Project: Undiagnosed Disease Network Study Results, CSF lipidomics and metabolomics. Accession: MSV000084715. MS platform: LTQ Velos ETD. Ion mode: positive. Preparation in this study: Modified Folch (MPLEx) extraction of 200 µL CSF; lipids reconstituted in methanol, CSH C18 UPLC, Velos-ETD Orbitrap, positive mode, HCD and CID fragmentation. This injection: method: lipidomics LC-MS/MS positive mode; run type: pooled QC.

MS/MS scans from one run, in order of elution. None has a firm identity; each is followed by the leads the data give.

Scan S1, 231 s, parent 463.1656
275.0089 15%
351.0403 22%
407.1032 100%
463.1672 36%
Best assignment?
Neutral losses: C4H8 to 407.1032. Tentative formulas, best first: C20H33O8P2+ 0.43. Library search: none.

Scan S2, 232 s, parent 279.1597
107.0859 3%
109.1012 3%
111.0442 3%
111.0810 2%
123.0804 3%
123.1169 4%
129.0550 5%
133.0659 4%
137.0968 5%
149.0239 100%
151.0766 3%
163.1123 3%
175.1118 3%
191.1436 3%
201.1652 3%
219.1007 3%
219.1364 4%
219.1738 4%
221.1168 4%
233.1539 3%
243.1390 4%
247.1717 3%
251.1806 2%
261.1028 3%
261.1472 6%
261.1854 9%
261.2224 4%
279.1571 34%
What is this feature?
C16H23O4+; most likely C16H22O4 as [M+H]+. No structure assigned. Confidence 1.00.
Fragment ions: 279.1571 C16H23O4+ (precursor); 149.0239 C8H5O3+ loss of C8H18O; 137.0968 C9H13O+ loss of C7H10O3; 129.0550 C6H9O3+ loss of C10H14O
Ranked candidates for C16H22O4 [M+H]+: Dibutyl phthalate, CCCCOC(=O)c1ccccc1C(=O)OCCCC 17%; Octyl hydrogen phthalate, CCCCCCCCOC(=O)c1ccccc1C(=O)O 6%; Diisobutyl phthalate, CC(C)COC(=O)c1ccccc1C(=O)OCC(C)C 4%; none of these 73%

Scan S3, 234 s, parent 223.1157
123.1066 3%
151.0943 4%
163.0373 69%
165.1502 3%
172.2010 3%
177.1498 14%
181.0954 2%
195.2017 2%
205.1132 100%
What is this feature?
Composition C13H19OS+; not identified further. This scan alone may not settle the call. Some main peaks are unassigned, so the spectrum may be mixed.

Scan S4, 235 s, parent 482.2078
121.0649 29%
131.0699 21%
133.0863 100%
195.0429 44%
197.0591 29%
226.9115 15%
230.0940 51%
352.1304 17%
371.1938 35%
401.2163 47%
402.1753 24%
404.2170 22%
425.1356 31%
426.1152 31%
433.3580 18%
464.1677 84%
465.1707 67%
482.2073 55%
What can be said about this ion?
Small ions: 133.0863 C6H13O3+, 121.0649 C8H9O+. No formula scored well. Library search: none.

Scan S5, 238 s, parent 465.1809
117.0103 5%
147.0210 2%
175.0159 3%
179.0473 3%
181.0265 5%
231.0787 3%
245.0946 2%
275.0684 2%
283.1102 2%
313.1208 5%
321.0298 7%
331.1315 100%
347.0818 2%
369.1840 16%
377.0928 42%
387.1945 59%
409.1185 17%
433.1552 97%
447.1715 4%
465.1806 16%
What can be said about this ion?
Neutral losses: CH4O to 433.1552, C4H8 to 409.1185. Tentative formulas, best first: C20H35O8P2+ 0.83. Top candidate: [M+H]+ of C20H34O8P2. Under C20H35O8P2+: peaks explained: 447.1715 C20H33O7P2+, 433.1552 C19H31O7P2+, 409.1185 C16H27O8P2+, 377.0928 C15H23O7P2+, 369.1840 C19H30O5P+, 321.0298 C11H15O7P2+, 313.1208 C15H22O5P+, 181.0265 C5H10O5P+. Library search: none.

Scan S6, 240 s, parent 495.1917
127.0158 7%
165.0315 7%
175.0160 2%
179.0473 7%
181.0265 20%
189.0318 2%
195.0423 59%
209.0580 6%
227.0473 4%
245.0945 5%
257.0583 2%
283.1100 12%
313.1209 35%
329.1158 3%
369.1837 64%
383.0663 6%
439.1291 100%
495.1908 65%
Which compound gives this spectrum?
Neutral losses: C4H8 to 439.1291. Tentative formulas, best first: C21H37O9P2+ 0.84. Top candidate: [M+H]+ of C21H36O9P2. Under C21H37O9P2+: peaks explained: 439.1291 C17H29O9P2+, 383.0663 C13H21O9P2+, 369.1837 C19H30O5P+, 313.1209 C15H22O5P+, 283.1100 C14H20O4P+, 245.0945 C11H18O4P+, 209.0580 C7H14O5P+, 195.0423 C6H12O5P+, 181.0265 C5H10O5P+, 179.0473 C6H12O4P+, 165.0315 C5H10O4P+, 127.0158 C2H8O4P+. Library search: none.

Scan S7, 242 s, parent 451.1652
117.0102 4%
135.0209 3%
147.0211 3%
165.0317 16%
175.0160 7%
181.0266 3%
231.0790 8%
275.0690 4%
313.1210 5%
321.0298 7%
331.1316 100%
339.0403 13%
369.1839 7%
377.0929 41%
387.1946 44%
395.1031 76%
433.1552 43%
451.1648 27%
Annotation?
Neutral losses: H2O to 433.1552, C4H8 to 395.1031. Tentative formulas, best first: C19H33O8P2+ 0.80; C24H29NaO5P+ 0.14. Top candidate: [M+H]+ of C19H32O8P2. Under C19H33O8P2+: fragment formulas: 433.1552 C19H31O7P2+, 395.1031 C15H25O8P2+, 377.0929 C15H23O7P2+, 369.1839 C19H30O5P+, 339.0403 C11H17O8P2+, 321.0298 C11H15O7P2+, 313.1210 C15H22O5P+, 231.0790 C10H16O4P+, 175.0160 C6H8O4P+, 165.0317 C5H10O4P+. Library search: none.

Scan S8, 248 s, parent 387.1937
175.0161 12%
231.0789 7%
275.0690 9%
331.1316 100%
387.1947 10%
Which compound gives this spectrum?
Neutral losses: C4H8 to 331.1316. Tentative formulas, best first: C19H32O6P+ 0.60; C24H28NaO3+ 0.10. Top candidate: [M+H]+ of C19H31O6P. Under C19H32O6P+: assigned ions: 331.1316 C15H24O6P+, 275.0690 C11H16O6P+, 231.0789 C10H16O4P+, 175.0161 C6H8O4P+. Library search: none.

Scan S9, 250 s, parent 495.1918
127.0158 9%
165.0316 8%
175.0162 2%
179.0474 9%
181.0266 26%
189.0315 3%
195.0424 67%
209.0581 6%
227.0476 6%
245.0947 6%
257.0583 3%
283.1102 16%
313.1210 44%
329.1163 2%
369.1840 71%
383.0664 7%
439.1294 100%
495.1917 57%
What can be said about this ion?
Neutral losses: C4H8 to 439.1294. Tentative formulas, best first: C21H37O9P2+ 0.84. Top candidate: [M+H]+ of C21H36O9P2. Under C21H37O9P2+: assigned ions: 439.1294 C17H29O9P2+, 383.0664 C13H21O9P2+, 369.1840 C19H30O5P+, 313.1210 C15H22O5P+, 283.1102 C14H20O4P+, 245.0947 C11H18O4P+, 227.0476 C10H12O4P+, 209.0581 C7H14O5P+, 195.0424 C6H12O5P+, 181.0266 C5H10O5P+, 179.0474 C6H12O4P+, 165.0316 C5H10O4P+, 127.0158 C2H8O4P+. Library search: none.

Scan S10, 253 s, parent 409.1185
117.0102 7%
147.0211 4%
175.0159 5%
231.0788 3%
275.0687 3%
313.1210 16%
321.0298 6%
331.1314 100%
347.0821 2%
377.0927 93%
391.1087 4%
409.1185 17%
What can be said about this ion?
Likely metal adduct ion. Confidence 0.80.

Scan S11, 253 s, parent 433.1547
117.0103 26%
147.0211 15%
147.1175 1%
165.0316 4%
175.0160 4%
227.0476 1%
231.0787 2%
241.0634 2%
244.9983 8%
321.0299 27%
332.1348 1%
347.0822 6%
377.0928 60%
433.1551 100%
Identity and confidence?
Best ion formula, uncertain: C19H31O7P2+. Confidence 0.54.
Fragment ions: 433.1551 C19H31O7P2+ (precursor); 377.0928 C15H23O7P2+ loss of C4H8; 347.0822 C14H21O6P2+ loss of C5H10O; 321.0299 C11H15O7P2+ loss of C8H16; 244.9983 C5H11O7P2+ loss of C14H20; 175.0160 C6H8O4P+; 165.0316 C5H10O4P+; 147.0211 C5H8O3P+
Ranked candidates for C19H30O7P2 [M+H]+: CC(C)(C)c1ccc(OP2(=O)OCC3(COP(=O)(O)C3)CO2)c(C(C)(C)C)c1 (in silico) 16%; none of these 84%

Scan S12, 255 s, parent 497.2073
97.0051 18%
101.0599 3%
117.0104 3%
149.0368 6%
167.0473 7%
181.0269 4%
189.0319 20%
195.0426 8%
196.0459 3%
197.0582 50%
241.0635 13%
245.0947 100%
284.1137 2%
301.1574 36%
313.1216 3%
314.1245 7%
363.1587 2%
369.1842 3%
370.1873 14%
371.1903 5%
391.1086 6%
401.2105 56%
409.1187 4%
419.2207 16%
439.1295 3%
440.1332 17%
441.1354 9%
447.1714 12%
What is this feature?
Best ion formula, uncertain: C21H39O9P2+. Confidence 0.51.
Fragment ions: 447.1714 C20H33O7P2+ loss of CH6O2; 401.2105 C20H34O6P+ loss of CH5O3P; 301.1574 C15H26O4P+ loss of C6H13O5P; 245.0947 C11H18O4P+; 241.0635 C11H14O4P+; 197.0582 C6H14O5P+; 195.0426 C6H12O5P+; 189.0319 C7H10O4P+; 181.0269 C5H10O5P+; 167.0473 C5H12O4P+; 149.0368 C5H10O3P+; 97.0051 CH6O3P+

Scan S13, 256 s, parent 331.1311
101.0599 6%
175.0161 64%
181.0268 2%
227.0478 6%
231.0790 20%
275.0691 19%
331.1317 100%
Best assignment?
Best ion formula, uncertain: C15H24O6P+. Confidence 0.50.
Fragment ions: 331.1317 C15H24O6P+ (precursor); 275.0691 C11H16O6P+ loss of C4H8; 231.0790 C10H16O4P+ loss of C5H8O2; 227.0478 C10H12O4P+ loss of C5H12O2; 175.0161 C6H8O4P+ loss of C9H16O2; 101.0599 C5H9O2+
Ranked candidates for C15H23O6P [M+H]+: CCCCOP(=O)(OCC1(CO)COC1)Oc1ccccc1 (in silico) 15%; none of these 85%

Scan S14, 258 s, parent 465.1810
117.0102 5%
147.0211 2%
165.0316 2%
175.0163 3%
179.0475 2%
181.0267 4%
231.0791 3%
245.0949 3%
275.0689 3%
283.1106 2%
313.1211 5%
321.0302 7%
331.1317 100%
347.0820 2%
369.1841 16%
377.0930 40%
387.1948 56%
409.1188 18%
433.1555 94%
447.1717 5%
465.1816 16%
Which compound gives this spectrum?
Neutral losses: CH4O to 433.1555, C4H8 to 409.1188. Tentative formulas, best first: C20H35O8P2+ 0.79. Top candidate: [M+H]+ of C20H34O8P2. Under C20H35O8P2+: assigned ions: 447.1717 C20H33O7P2+, 433.1555 C19H31O7P2+, 409.1188 C16H27O8P2+, 377.0930 C15H23O7P2+, 369.1841 C19H30O5P+, 321.0302 C11H15O7P2+, 313.1211 C15H22O5P+, 181.0267 C5H10O5P+. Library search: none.

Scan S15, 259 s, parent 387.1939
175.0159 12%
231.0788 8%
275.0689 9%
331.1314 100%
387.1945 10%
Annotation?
Neutral losses: C4H8 to 331.1314. Tentative formulas, best first: C19H32O6P+ 0.58. Under C19H32O6P+: assigned ions: 331.1314 C15H24O6P+, 275.0689 C11H16O6P+, 231.0788 C10H16O4P+, 175.0159 C6H8O4P+. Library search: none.

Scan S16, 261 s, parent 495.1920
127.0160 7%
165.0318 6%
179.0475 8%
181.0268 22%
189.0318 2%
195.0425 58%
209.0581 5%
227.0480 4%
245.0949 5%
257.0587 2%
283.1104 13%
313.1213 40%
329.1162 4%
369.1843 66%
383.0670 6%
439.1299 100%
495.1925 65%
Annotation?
Neutral losses: C4H8 to 439.1299. Tentative formulas, best first: C21H37O9P2+ 0.83. Top candidate: [M+H]+ of C21H36O9P2. Under C21H37O9P2+: main product ions: 439.1299 C17H29O9P2+, 383.0670 C13H21O9P2+, 369.1843 C19H30O5P+, 313.1213 C15H22O5P+, 283.1104 C14H20O4P+, 245.0949 C11H18O4P+, 227.0480 C10H12O4P+, 209.0581 C7H14O5P+, 195.0425 C6H12O5P+, 181.0268 C5H10O5P+, 179.0475 C6H12O4P+, 165.0318 C5H10O4P+, 127.0160 C2H8O4P+. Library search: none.

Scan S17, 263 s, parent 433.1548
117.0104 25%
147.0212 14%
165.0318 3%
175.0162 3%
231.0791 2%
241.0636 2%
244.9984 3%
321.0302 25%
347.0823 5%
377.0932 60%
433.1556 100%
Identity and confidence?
Best ion formula, uncertain: C19H31O7P2+. Confidence 0.54.
Fragment ions: 433.1556 C19H31O7P2+ (precursor); 377.0932 C15H23O7P2+ loss of C4H8; 347.0823 C14H21O6P2+ loss of C5H10O; 321.0302 C11H15O7P2+ loss of C8H16; 244.9984 C5H11O7P2+ loss of C14H20; 175.0162 C6H8O4P+; 165.0318 C5H10O4P+; 147.0212 C5H8O3P+
Ranked candidates for C19H30O7P2 [M+H]+: CC(C)(C)c1ccc(OP2(=O)OCC3(COP(=O)(O)C3)CO2)c(C(C)(C)C)c1 (in silico) 16%; none of these 84%

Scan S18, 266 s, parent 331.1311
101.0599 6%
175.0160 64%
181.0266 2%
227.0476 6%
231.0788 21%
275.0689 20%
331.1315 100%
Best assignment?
Best ion formula, uncertain: C15H24O6P+. Confidence 0.50.
Fragment ions: 331.1315 C15H24O6P+ (precursor); 275.0689 C11H16O6P+ loss of C4H8; 231.0788 C10H16O4P+ loss of C5H8O2; 227.0476 C10H12O4P+ loss of C5H12O2; 175.0160 C6H8O4P+ loss of C9H16O2; 101.0599 C5H9O2+
Ranked candidates for C15H23O6P [M+H]+: CCCCOP(=O)(OCC1(CO)COC1)Oc1ccccc1 (in silico) 15%; none of these 85%

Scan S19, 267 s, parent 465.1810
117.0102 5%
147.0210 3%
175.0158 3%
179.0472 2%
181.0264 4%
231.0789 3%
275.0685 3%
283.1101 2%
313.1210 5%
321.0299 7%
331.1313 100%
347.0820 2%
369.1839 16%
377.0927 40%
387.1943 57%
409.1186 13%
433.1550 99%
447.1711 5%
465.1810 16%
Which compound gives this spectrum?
Neutral losses: CH4O to 433.1550, C4H8 to 409.1186. Tentative formulas, best first: C20H35O8P2+ 0.81. Top candidate: [M+H]+ of C20H34O8P2. Under C20H35O8P2+: peaks explained: 447.1711 C20H33O7P2+, 433.1550 C19H31O7P2+, 409.1186 C16H27O8P2+, 377.0927 C15H23O7P2+, 369.1839 C19H30O5P+, 321.0299 C11H15O7P2+, 313.1210 C15H22O5P+, 181.0264 C5H10O5P+. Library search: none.
